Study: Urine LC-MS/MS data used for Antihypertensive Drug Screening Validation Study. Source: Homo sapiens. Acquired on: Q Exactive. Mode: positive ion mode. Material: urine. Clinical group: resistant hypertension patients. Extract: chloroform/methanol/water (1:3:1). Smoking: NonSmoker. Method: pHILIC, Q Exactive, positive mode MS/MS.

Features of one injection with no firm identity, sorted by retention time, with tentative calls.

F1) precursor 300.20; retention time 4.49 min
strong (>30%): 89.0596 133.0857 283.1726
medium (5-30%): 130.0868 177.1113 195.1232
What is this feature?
Small ions: 130.0868 C6H12NO2+, 89.0596 C4H9O2+. No formula scored well. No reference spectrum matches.

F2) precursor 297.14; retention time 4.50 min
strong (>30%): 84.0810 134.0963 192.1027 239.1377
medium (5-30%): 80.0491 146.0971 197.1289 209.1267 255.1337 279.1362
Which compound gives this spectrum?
Small ions: 134.0963 C9H12N+, 84.0810 C5H10N+, 80.0491 C5H6N+. No formula scored well. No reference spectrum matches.

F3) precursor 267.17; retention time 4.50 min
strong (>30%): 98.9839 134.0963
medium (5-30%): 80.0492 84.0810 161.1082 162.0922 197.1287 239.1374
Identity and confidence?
Small ions: 134.0963 C9H12N+, 84.0810 C5H10N+, 80.0492 C5H6N+. No formula scored well. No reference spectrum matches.

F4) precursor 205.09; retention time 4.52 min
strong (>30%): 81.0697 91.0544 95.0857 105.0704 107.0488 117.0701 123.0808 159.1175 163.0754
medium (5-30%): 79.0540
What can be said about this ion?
Tentative composition C8H14NO5+. The selected precursor is its M+1 isotope peak.

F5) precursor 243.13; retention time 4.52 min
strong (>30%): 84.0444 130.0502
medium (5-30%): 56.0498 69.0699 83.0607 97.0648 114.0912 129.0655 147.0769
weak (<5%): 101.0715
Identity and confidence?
Small ions: 147.0769 C5H11N2O3+, 114.0912 C6H12NO+, 69.0699 C5H9+, 56.0498 C3H6N+. No formula scored well. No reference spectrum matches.

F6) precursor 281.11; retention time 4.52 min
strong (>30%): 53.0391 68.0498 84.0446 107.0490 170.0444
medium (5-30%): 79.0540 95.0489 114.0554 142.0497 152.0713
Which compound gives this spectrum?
Small ions: 142.0497 C6H8NO3+, 114.0554 C5H8NO2+, 107.0490 C7H7O+, 95.0489 C6H7O+, 84.0446 C4H6NO+, 79.0540 C6H7+, 68.0498 C4H6N+, 53.0391 C4H5+. No formula scored well. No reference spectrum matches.

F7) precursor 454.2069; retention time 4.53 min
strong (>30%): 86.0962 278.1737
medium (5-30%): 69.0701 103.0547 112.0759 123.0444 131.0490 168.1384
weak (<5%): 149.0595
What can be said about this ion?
Small ions: 168.1384 C10H18NO+, 123.0444 C7H7O2+, 112.0759 C6H10NO+, 103.0547 C8H7+, 86.0962 C5H12N+, 69.0701 C5H9+. No formula scored well. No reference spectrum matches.

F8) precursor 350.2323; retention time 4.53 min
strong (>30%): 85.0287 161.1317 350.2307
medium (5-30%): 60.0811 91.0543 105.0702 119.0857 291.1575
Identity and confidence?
Small ions: 119.0857 C9H11+, 105.0702 C8H9+, 91.0543 C7H7+, 85.0287 C4H5O2+, 60.0811 C3H10N+. No formula scored well. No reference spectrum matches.

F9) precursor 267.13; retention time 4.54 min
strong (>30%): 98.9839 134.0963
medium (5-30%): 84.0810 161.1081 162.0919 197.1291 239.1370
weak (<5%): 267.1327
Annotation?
Small ions: 84.0810 C5H10N+. No formula scored well. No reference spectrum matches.

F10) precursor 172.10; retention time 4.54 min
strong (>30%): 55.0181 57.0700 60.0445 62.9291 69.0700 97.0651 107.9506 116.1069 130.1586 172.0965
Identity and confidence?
No formula scored well. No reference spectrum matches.

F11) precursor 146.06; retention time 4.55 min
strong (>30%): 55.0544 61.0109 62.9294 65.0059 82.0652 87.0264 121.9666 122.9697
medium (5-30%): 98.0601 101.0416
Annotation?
Small ions: 82.0652 C5H8N+. No formula scored well. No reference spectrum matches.

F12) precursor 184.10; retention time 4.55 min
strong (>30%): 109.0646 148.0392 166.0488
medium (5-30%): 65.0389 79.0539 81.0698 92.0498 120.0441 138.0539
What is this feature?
No formula scored well. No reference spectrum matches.

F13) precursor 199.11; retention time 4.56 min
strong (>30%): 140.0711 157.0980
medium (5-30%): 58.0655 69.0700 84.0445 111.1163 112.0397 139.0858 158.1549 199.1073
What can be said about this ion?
Small ions: 140.0711 C7H10NO2+, 112.0397 C5H6NO2+, 111.1163 C8H15+, 69.0700 C5H9+, 58.0655 C3H8N+. No formula scored well. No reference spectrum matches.

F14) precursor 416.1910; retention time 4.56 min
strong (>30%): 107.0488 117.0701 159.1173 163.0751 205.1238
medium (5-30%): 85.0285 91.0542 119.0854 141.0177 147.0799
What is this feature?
Small ions: 159.1173 C12H15+, 119.0854 C9H11+, 117.0701 C9H9+, 107.0488 C7H7O+, 91.0542 C7H7+, 85.0285 C4H5O2+. No formula scored well. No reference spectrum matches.

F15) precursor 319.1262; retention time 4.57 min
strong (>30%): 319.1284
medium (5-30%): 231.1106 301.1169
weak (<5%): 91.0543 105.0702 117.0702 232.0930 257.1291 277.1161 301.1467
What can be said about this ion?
Small ions: 117.0702 C9H9+, 105.0702 C8H9+, 91.0543 C7H7+. No formula scored well. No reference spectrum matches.

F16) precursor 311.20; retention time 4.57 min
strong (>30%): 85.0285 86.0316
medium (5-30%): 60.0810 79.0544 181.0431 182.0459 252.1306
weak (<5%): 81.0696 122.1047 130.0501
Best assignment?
Small ions: 85.0285 C4H5O2+, 79.0544 C6H7+, 60.0810 C3H10N+. No formula scored well. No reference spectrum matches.

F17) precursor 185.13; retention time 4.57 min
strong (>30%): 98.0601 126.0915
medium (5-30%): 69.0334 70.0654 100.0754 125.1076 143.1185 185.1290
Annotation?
Small ions: 126.0915 C7H12NO+, 125.1076 C7H13N2+, 100.0754 C5H10NO+, 98.0601 C5H8NO+, 70.0654 C4H8N+, 69.0334 C4H5O+. No formula scored well. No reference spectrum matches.

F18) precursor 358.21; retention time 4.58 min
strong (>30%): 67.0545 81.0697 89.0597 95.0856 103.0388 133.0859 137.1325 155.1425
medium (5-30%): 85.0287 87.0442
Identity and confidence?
Small ions: 137.1325 C10H17+, 133.0859 C6H13O3+, 103.0388 C4H7O3+, 95.0856 C7H11+, 89.0597 C4H9O2+, 87.0442 C4H7O2+, 85.0287 C4H5O2+, 81.0697 C6H9+, 67.0545 C5H7+. No formula scored well. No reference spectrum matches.

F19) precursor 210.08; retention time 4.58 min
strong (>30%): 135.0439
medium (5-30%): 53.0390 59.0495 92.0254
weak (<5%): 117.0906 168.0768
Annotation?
Small ions: 59.0495 C3H7O+, 53.0390 C4H5+. No formula scored well. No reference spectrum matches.

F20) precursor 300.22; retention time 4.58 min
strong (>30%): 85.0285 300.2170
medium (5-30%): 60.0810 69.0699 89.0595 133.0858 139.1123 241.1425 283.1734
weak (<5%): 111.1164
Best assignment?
Small ions: 89.0595 C4H9O2+, 85.0285 C4H5O2+, 69.0699 C5H9+, 60.0810 C3H10N+. No formula scored well. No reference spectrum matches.

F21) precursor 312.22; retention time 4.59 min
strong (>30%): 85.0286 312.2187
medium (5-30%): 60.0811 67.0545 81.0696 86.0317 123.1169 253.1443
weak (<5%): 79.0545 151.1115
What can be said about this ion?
Small ions: 123.1169 C9H15+, 85.0286 C4H5O2+, 81.0696 C6H9+, 67.0545 C5H7+, 60.0811 C3H10N+. No formula scored well. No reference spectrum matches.

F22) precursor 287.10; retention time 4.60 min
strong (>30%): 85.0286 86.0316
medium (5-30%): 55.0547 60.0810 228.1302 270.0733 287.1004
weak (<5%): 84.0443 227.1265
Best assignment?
Small ions: 85.0286 C4H5O2+, 60.0810 C3H10N+, 55.0547 C4H7+. No formula scored well. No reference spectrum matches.

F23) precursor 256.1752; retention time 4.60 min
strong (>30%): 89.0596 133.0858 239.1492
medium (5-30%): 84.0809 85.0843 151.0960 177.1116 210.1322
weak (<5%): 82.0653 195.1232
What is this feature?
No formula scored well. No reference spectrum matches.

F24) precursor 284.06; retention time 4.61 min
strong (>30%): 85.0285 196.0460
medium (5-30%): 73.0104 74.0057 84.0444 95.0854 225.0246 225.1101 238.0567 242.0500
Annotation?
Small ions: 95.0854 C7H11+, 85.0285 C4H5O2+, 84.0444 C4H6NO+. No formula scored well. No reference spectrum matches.

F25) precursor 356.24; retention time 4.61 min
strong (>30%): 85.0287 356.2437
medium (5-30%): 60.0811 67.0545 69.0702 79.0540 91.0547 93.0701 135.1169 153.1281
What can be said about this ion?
Small ions: 135.1169 C10H15+, 93.0701 C7H9+, 91.0547 C7H7+, 85.0287 C4H5O2+, 79.0540 C6H7+, 69.0702 C5H9+, 67.0545 C5H7+, 60.0811 C3H10N+. No formula scored well. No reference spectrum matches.

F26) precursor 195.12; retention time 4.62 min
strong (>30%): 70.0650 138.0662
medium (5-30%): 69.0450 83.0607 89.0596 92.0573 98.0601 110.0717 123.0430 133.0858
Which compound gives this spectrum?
Small ions: 98.0601 C5H8NO+, 83.0607 C4H7N2+, 70.0650 C4H8N+, 69.0450 C3H5N2+. No formula scored well. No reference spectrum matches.

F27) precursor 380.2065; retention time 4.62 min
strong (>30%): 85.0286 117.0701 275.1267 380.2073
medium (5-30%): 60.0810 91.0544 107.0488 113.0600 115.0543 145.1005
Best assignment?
Small ions: 117.0701 C9H9+, 115.0543 C9H7+, 113.0600 C6H9O2+, 107.0488 C7H7O+, 91.0544 C7H7+, 85.0286 C4H5O2+, 60.0810 C3H10N+. No formula scored well. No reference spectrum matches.

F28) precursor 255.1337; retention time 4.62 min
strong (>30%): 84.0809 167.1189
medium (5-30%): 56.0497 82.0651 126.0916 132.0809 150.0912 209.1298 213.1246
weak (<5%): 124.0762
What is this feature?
Small ions: 150.0912 C9H12NO+, 132.0809 C9H10N+, 126.0916 C7H12NO+, 84.0809 C5H10N+, 82.0651 C5H8N+, 56.0497 C3H6N+. No formula scored well. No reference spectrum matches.

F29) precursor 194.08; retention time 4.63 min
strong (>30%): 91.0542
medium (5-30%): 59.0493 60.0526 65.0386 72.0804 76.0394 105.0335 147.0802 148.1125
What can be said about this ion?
Small ions: 91.0542 C7H7+, 76.0394 C2H6NO2+, 72.0804 C4H10N+, 65.0386 C5H5+, 59.0493 C3H7O+. No formula scored well. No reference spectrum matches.

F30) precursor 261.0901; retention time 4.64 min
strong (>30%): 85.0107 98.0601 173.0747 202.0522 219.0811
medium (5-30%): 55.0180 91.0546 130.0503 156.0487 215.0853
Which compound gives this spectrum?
Small ions: 130.0503 C5H8NO3+, 98.0601 C5H8NO+, 91.0546 C7H7+, 55.0180 C3H3O+. No formula scored well. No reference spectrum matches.

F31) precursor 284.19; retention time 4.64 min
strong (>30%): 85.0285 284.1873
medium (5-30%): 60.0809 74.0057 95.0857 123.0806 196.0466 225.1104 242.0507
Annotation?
Small ions: 95.0857 C7H11+, 60.0809 C3H10N+. No formula scored well. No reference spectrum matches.

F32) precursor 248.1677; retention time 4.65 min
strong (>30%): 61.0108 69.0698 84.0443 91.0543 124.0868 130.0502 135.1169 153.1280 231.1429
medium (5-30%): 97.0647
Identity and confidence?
Small ions: 69.0698 C5H9+. No formula scored well. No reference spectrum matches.

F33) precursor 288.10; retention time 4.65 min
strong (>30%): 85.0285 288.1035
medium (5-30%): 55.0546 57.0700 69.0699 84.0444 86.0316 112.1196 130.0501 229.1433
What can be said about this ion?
Small ions: 130.0501 C5H8NO3+, 85.0285 C4H5O2+, 84.0444 C4H6NO+, 69.0699 C5H9+, 57.0700 C4H9+, 55.0546 C4H7+. No formula scored well. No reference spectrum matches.

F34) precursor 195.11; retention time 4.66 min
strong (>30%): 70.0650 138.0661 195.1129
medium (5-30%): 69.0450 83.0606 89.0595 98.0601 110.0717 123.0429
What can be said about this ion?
Small ions: 138.0661 C6H8N3O+, 98.0601 C5H8NO+, 89.0595 C4H9O2+, 83.0606 C4H7N2+, 70.0650 C4H8N+, 69.0450 C3H5N2+. No formula scored well. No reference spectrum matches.
